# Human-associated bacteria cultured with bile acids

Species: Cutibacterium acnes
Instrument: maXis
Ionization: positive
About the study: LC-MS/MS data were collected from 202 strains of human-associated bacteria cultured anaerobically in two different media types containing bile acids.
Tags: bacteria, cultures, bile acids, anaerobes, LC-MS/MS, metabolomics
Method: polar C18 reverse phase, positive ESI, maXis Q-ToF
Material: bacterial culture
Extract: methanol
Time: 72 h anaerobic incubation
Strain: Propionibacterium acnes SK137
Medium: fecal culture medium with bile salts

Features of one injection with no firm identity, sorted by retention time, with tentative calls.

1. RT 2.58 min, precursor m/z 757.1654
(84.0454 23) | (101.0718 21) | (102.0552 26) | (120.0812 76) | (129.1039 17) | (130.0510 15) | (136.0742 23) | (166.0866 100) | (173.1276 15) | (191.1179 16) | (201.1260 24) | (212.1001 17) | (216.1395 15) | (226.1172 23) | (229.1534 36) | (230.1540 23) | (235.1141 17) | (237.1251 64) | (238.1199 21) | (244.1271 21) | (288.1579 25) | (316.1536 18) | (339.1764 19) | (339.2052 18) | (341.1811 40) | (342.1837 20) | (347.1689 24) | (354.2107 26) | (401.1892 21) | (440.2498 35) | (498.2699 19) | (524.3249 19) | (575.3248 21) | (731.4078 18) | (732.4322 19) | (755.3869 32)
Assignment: Low-mass fragments fit 120.0812 C8H10N+, 102.0552 C4H8NO2+, 101.0718 C4H9N2O+. Commonly read as 120.0812 (phenylalanine immonium), though other structures fit. No confident formula. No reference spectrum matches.

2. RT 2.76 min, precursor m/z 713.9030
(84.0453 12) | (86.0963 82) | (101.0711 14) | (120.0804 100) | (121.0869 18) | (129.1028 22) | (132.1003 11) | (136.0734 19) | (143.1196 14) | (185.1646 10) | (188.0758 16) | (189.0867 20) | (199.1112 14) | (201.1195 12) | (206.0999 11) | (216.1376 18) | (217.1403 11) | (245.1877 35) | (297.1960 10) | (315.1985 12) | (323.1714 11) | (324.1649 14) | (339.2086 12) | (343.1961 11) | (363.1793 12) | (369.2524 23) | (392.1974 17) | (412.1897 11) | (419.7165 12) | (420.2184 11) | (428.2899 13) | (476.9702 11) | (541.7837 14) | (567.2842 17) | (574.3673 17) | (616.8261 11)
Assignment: Low-mass fragments fit 129.1028 C6H13N2O+, 120.0804 C8H10N+, 101.0711 C4H9N2O+, 86.0963 C5H12N+, 84.0453 C4H6NO+. Commonly read as 120.0804 (phenylalanine immonium), 86.0963 (leucine or isoleucine immonium), though other structures fit. No confident formula. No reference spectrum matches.

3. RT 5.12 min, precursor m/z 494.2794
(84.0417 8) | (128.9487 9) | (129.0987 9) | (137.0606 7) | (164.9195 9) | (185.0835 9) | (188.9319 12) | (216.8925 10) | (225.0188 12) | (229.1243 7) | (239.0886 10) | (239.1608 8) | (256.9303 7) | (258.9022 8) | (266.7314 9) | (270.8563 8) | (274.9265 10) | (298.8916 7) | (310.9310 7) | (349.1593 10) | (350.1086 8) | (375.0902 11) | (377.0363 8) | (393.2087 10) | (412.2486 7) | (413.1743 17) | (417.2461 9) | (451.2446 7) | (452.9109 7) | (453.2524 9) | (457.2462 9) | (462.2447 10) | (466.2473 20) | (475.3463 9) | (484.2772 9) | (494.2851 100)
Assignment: Mass differences fit C2H4 to 466.2473. Low-mass fragments fit 137.0606 C8H9O2+. No confident formula. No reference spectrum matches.
